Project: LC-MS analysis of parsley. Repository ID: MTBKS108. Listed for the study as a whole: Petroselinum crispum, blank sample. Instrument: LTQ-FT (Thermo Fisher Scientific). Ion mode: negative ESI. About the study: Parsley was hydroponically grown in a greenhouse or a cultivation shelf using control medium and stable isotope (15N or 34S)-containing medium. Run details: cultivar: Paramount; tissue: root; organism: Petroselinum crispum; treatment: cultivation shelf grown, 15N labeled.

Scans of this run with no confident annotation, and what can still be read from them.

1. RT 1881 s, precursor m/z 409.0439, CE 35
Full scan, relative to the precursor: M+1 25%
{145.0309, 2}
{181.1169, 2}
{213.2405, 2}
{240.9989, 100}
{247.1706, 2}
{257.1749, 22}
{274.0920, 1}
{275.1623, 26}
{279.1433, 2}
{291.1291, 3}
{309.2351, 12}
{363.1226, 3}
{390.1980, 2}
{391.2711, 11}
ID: Ranked ion formulas (unconfirmed): C14H17O12S- (25% of fragment height). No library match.

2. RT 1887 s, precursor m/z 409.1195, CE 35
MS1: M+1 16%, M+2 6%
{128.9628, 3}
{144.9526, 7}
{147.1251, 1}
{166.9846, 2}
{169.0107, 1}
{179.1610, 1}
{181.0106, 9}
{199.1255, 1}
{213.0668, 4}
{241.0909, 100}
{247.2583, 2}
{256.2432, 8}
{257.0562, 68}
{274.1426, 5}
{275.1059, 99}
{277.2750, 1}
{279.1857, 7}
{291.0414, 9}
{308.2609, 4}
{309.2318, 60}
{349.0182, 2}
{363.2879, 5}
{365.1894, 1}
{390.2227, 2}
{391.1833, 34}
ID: Ranked ion formulas (unconfirmed): C20H20F3N2O2S- (57% of fragment height). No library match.

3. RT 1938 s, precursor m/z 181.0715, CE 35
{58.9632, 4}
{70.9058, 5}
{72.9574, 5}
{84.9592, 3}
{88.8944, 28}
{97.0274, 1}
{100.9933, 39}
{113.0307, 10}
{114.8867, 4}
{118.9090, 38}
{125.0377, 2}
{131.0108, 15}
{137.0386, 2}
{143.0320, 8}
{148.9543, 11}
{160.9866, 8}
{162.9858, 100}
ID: Best ion formula, uncertain: C6H13O6-. Much of the strong signal is not assigned to this ion. The spectrum may be mixed.

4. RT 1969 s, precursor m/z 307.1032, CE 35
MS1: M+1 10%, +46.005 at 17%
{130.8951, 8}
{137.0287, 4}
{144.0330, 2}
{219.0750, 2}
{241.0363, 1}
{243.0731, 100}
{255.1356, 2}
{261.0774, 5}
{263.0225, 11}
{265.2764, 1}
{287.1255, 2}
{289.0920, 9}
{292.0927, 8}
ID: Ranked ion formulas (unconfirmed): C12H19O9- (42% of fragment height). Top candidate: [M-H]- of C12H20O9. Under C12H19O9-: main product ions: 289.0920 C12H17O8-, 243.0731 C7H15O9-. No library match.

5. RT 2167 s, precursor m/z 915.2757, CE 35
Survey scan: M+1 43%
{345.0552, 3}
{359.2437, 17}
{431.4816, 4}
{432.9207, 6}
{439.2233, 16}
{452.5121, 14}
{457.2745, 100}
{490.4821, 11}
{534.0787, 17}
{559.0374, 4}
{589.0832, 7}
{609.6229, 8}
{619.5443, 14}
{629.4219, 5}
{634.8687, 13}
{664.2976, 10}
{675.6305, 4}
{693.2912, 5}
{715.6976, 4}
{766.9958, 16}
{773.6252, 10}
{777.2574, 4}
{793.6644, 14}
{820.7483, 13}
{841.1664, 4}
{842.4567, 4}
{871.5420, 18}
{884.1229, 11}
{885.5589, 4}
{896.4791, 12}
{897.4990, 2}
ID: Best ion formula, uncertain: C40H51O24-. Much of the strong signal is not assigned to this ion.

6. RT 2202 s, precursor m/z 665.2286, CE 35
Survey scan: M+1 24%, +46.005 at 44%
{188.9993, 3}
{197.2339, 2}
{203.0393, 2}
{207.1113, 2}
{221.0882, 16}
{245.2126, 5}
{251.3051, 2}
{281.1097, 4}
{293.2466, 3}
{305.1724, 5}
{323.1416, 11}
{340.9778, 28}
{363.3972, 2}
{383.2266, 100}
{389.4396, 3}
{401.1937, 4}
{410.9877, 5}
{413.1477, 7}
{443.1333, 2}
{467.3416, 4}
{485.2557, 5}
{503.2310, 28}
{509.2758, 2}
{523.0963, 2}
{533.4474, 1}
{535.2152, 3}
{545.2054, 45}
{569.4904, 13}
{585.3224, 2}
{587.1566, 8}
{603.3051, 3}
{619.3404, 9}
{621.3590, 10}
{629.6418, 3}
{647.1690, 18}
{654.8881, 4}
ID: Ranked ion formulas (unconfirmed): C39H35F2N2O4S- (75% of fragment height). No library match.

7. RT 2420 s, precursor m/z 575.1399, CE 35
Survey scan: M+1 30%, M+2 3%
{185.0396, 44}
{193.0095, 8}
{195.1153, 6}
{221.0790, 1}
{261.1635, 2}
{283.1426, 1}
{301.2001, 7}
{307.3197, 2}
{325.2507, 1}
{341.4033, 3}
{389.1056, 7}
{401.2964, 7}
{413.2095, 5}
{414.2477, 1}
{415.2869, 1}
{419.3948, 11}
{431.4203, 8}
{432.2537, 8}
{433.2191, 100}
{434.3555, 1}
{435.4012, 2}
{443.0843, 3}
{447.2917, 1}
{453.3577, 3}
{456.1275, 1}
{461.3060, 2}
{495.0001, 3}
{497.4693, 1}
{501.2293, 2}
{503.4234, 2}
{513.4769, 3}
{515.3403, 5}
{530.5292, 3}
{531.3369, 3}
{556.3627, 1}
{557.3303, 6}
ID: Best ion formula, uncertain: C27H27O14-. Much of the strong signal is not assigned to this ion.

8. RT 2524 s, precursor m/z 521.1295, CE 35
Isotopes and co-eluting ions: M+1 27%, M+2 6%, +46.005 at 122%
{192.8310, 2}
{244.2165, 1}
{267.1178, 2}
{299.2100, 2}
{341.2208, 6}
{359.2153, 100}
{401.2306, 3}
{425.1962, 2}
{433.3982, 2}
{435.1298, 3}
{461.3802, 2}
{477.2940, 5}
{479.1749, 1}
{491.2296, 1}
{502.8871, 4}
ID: Best ion formula, uncertain: C24H25O13-. Much of the strong signal is not assigned to this ion.

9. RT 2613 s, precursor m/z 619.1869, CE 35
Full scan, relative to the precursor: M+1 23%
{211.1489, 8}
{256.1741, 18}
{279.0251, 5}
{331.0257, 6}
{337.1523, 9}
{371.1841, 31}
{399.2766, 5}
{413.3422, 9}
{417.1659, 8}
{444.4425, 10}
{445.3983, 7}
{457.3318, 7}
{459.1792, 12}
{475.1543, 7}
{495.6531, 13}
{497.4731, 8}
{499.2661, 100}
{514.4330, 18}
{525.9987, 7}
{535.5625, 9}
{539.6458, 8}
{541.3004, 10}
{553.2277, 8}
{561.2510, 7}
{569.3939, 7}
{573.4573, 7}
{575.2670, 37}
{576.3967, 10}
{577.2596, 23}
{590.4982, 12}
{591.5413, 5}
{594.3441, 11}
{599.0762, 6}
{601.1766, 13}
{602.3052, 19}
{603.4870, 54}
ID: Best ion formula, uncertain: C26H35O17-. Much of the strong signal is not assigned to this ion.

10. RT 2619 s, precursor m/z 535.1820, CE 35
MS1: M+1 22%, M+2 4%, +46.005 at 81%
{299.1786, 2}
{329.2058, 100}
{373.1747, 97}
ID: Best ion formula, uncertain: C26H31O12-. This ion alone may not settle the call. Much of the strong signal is not assigned to this ion.

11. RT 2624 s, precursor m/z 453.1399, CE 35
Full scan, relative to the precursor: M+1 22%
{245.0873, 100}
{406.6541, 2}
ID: Likely formula C20H24O9 ([M+HCOO]-, ion C21H25O11-).
Fragment ions: 245.0873 C7H17O9-

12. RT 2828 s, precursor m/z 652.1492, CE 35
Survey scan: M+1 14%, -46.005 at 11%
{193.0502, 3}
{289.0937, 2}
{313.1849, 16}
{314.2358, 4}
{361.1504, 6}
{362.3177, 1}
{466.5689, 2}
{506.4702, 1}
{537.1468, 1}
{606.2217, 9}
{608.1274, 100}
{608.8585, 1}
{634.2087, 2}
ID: Ranked ion formulas (unconfirmed): C20H34N3O19S- (71% of fragment height); C28H30NO17- (65% of fragment height). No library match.

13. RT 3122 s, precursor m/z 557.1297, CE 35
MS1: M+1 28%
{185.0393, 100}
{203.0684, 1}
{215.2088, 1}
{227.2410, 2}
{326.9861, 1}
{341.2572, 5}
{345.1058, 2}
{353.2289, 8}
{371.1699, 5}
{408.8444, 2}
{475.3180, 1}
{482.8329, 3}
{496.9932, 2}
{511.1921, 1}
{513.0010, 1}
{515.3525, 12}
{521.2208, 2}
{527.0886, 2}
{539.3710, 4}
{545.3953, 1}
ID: Ranked ion formulas (unconfirmed): C28H29O8S2- (40% of fragment height). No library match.

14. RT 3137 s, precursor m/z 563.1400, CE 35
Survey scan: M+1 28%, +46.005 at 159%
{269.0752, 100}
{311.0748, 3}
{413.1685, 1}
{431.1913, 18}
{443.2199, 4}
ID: Best ion formula, uncertain: C26H27O14-. This ion alone may not settle the call. Much of the strong signal is not assigned to this ion.

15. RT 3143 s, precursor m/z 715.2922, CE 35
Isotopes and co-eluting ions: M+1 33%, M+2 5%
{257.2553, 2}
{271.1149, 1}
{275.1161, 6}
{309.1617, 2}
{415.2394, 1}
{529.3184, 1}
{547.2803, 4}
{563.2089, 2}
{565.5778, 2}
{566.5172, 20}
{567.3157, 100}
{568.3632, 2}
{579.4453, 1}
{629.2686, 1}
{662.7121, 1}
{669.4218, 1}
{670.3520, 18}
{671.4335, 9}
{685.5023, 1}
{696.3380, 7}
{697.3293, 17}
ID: Ranked ion formulas (unconfirmed): C32H47N2O16- (41% of fragment height). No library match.

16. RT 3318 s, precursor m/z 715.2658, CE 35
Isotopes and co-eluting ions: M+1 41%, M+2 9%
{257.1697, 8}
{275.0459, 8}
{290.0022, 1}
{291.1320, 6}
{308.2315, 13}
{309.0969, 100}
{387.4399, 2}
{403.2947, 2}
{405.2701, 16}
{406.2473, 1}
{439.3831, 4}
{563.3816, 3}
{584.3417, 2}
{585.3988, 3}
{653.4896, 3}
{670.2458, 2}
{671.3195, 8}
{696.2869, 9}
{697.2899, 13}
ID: Ranked ion formulas (unconfirmed): C34H43N4O11S- (62% of fragment height). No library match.
